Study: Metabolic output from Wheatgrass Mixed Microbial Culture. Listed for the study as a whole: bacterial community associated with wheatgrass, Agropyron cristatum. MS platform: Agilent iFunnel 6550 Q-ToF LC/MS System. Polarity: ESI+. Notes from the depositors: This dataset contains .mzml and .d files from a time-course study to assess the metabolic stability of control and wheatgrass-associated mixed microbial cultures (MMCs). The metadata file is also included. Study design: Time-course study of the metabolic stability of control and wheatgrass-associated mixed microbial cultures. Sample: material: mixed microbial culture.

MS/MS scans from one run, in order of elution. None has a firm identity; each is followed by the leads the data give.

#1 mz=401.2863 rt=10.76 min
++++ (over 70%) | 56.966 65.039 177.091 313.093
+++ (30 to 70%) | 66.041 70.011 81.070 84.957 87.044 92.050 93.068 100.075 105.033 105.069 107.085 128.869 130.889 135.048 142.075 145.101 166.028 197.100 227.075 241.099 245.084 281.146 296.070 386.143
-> Low-mass fragments fit 145.101 C11H13+, 105.069 C8H9+, 92.050 C6H6N+, 87.044 C4H7O2+, 81.070 C6H9+, 65.039 C5H5+. Formula: undetermined. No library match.

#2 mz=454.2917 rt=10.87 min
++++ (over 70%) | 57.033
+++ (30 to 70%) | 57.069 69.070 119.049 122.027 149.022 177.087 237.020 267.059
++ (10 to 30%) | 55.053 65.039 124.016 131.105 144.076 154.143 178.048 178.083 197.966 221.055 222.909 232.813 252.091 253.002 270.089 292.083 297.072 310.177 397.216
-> Composition C21H45NO7P+; not identified further. A better scan would help confirm this.

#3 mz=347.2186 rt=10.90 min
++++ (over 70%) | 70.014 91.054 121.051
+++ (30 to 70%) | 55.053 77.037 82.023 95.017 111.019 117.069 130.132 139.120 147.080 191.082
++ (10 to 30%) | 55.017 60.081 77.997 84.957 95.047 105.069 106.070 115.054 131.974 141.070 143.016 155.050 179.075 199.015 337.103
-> Low-mass fragments fit 141.070 C11H9+, 121.051 C5H5N4+, 117.069 C9H9+, 115.054 C9H7+, 111.019 C4H3N2O2+, 91.054 C7H7+, 60.081 C3H10N+, 55.017 C3H3O+. Often a marker: 91.054 (benzyl or tropylium); isomers are possible. Formula: undetermined. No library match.

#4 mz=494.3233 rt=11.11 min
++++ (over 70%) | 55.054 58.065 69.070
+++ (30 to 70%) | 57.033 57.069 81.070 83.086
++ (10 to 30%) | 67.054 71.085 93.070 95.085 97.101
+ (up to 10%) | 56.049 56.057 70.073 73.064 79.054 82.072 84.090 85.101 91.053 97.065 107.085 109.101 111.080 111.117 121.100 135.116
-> A weak lead: LPE 19:1, C24H48NO7P, [M+H]+. (p = 0.58).
Annotated peaks: 55.054: C4H7+ | 57.033: C3H5O+ | 57.069: C4H9+ | 58.065: C3H8N+ | 67.054: C5H7+ | 69.070: C5H9+ | 71.085: C5H11+ | 79.054: C6H7+ | 81.070: C6H9+ | 83.086: C6H11+ | 85.101: C6H13+ | 93.070: C7H9+ | 95.085: C7H11+ | 97.065: C6H9O+ | 97.101: C7H13+ | 107.085: C8H11+ | 109.101: C8H13+ | 121.100: C9H13+ | 135.116: C10H15+

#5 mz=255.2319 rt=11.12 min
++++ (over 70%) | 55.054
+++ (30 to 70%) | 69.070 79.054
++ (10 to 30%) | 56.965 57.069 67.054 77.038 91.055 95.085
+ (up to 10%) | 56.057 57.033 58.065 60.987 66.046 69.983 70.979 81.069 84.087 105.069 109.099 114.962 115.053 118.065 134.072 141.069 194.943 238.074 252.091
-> Likely formula C16H30O2 ([M+H]+, ion C16H31O2+). Class: Fatty Acyls. (p = 0.76).
Annotated peaks: 55.054: C4H7+ | 57.033: C3H5O+ | 57.069: C4H9+ | 67.054: C5H7+ | 69.070: C5H9+ | 77.038: C6H5+ | 79.054: C6H7+ | 81.069: C6H9+ | 91.055: C7H7+ | 95.085: C7H11+ | 105.069: C8H9+

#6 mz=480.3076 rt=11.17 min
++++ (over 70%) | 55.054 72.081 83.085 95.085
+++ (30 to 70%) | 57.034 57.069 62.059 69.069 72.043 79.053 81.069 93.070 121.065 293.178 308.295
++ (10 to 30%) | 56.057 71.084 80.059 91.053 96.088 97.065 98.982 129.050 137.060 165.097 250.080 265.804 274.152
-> Likely formula C23H46NO7P ([M+H]+, ion C23H47NO7P+). Class: Glycerophospholipids. (p = 0.82).
Annotated peaks: 55.054: C4H7+ | 57.034: C3H5O+ | 57.069: C4H9+ | 62.059: C2H8NO+ | 69.069: C5H9+ | 72.043: C3H6NO+ | 72.081: C4H10N+ | 81.069: C6H9+ | 83.085: C6H11+ | 91.053: C7H7+ | 93.070: C7H9+ | 95.085: C7H11+ | 97.065: C6H9O+ | 121.065: C8H9O+ | 137.060: C8H9O2+ | 308.295: C20H38NO+

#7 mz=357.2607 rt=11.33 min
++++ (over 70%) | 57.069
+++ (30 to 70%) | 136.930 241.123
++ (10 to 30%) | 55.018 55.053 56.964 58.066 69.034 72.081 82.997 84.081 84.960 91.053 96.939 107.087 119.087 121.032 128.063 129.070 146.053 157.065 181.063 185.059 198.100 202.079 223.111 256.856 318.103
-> Low-mass fragments fit 129.070 C10H9+, 84.081 C5H10N+, 69.034 C4H5O+, 57.069 C4H9+, 55.053 C4H7+, 55.018 C3H3O+. Often a marker: 84.081 (lysine or pipecolate immonium); isomers are possible. Formula: undetermined. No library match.

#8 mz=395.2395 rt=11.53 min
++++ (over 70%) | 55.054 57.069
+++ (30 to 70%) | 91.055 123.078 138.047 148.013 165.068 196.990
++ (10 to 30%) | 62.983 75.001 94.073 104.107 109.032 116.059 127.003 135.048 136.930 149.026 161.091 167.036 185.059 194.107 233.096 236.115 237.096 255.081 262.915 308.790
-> Low-mass fragments fit 127.003 C5H3O4+, 104.107 C5H14NO+, 91.055 C7H7+, 57.069 C4H9+, 55.054 C4H7+. Often a marker: 104.107 (choline), 91.055 (benzyl or tropylium); isomers are possible. Formula: undetermined. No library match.

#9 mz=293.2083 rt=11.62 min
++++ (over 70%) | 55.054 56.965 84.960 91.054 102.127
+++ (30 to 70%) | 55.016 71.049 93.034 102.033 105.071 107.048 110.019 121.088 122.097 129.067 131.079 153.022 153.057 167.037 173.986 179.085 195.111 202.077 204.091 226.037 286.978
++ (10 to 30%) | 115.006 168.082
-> Low-mass fragments fit 102.127 C6H16N+, 93.034 C6H5O+, 91.054 C7H7+, 71.049 C4H7O+, 55.054 C4H7+. Often a marker: 91.054 (benzyl or tropylium); isomers are possible. Formula: undetermined. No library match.

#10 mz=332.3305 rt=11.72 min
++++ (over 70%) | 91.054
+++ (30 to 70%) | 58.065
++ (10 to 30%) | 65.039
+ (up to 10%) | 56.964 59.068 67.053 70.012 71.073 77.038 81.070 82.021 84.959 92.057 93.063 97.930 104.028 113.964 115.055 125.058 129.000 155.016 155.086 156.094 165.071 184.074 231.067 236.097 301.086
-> Tentatively Benzyl-dimethyl-tetradecylammonium, CCCCCCCCCCCCCC[N+](C)(C)Cc1ccccc1 or a related isomer (C23H42N, [M]+). (p = 0.54).
Annotated peaks: 58.065: C3H8N+ | 65.039: C5H5+ | 91.054: C7H7+
Chance of each structure for C23H42N [M]+: Benzyl-dimethyl-tetradecylammonium, CCCCCCCCCCCCCC[N+](C)(C)Cc1ccccc1: 0.54 | dodecyl-dimethyl-(1-phenylpropan-2-yl)azanium, CCCCCCCCCCCC[N+](C)(C)C(C)Cc1ccccc1: 0.04 | dodecyl-dimethyl-(1-phenylpropyl)azanium, CCCCCCCCCCCC[N+](C)(C)C(CC)c1ccccc1: 0.03 | none of these: 0.39

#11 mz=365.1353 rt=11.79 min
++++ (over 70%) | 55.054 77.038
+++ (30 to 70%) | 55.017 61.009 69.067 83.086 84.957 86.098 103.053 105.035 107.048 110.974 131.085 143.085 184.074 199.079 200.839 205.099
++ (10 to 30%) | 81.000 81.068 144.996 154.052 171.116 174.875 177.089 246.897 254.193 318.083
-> Low-mass fragments fit 171.116 C13H15+, 143.085 C11H11+, 131.085 C10H11+, 103.053 C8H7+, 83.086 C6H11+, 77.038 C6H5+, 55.054 C4H7+, 55.017 C3H3O+. Formula: undetermined. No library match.

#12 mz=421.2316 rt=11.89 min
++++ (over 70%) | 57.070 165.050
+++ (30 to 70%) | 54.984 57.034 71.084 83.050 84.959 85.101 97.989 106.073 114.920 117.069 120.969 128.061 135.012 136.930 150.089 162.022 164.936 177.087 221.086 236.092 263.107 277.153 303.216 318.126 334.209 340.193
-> Low-mass fragments fit 117.069 C9H9+, 85.101 C6H13+, 57.070 C4H9+, 57.034 C3H5O+. Formula: undetermined. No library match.

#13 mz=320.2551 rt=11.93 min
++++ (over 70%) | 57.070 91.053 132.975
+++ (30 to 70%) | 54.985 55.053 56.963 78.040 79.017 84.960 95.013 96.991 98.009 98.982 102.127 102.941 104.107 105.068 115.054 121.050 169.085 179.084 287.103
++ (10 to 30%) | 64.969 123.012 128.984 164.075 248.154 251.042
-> Low-mass fragments fit 115.054 C9H7+, 104.107 C5H14NO+, 102.127 C6H16N+, 95.013 C5H3O2+, 57.070 C4H9+, 55.053 C4H7+. Often a marker: 104.107 (choline); isomers are possible. Formula: undetermined. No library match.

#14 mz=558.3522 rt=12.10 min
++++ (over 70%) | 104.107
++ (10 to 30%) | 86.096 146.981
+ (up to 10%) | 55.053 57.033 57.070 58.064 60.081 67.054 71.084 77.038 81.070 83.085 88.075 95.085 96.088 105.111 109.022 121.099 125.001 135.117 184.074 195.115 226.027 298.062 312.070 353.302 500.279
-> A weak lead: LPC 19:1, C27H54NO7P, [M+Na]+. (p = 0.69).
Annotated peaks: 55.053: C4H7+ | 58.064: C3H8N+ | 60.081: C3H10N+ | 67.054: C5H7+ | 83.085: C6H11+ | 86.096: C5H12N+ | 95.085: C7H11+ | 104.107: C5H14NO+ | 146.981: C2H5NaO4P+

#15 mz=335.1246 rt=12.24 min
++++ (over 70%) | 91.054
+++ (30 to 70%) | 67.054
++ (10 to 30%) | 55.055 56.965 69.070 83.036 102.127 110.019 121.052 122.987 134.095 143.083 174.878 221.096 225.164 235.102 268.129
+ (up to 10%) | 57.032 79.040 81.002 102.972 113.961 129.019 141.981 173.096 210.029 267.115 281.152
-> Low-mass fragments fit 102.127 C6H16N+, 91.054 C7H7+, 79.040 C2H7O3+, 69.070 C5H9+, 67.054 C5H7+. Often a marker: 91.054 (benzyl or tropylium); isomers are possible. Formula: undetermined. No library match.

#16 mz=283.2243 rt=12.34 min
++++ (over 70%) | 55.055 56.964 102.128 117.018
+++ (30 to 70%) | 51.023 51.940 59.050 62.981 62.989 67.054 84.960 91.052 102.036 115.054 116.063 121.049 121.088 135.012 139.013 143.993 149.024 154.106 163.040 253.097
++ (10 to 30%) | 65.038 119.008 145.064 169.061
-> Low-mass fragments fit 102.128 C6H16N+, 67.054 C5H7+, 65.038 C5H5+, 51.023 C4H3+. Formula: undetermined. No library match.

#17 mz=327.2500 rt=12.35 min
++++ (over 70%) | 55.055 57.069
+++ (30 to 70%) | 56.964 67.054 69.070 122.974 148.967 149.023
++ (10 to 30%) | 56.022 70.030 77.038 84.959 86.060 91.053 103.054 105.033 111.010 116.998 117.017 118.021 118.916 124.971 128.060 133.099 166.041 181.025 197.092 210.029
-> Low-mass fragments fit 103.054 C8H7+, 91.053 C7H7+, 86.060 C4H8NO+, 77.038 C6H5+, 69.070 C5H9+, 67.054 C5H7+, 57.069 C4H9+. Formula: undetermined. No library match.

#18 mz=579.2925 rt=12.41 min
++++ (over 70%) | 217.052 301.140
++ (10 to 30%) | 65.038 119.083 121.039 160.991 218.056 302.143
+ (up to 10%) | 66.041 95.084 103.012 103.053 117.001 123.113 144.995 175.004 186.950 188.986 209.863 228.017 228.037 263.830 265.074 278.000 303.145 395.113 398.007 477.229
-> Ion formula probably C32H44NaO8+. A better scan would help confirm this.

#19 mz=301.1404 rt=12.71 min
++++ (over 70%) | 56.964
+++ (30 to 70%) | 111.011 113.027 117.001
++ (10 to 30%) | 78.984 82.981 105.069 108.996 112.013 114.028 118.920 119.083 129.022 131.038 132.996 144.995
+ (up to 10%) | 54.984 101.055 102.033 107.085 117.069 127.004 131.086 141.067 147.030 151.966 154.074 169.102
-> Ion formula probably C16H22NaO4+. A better scan would help confirm this. Much of the strong signal is not assigned to this ion.
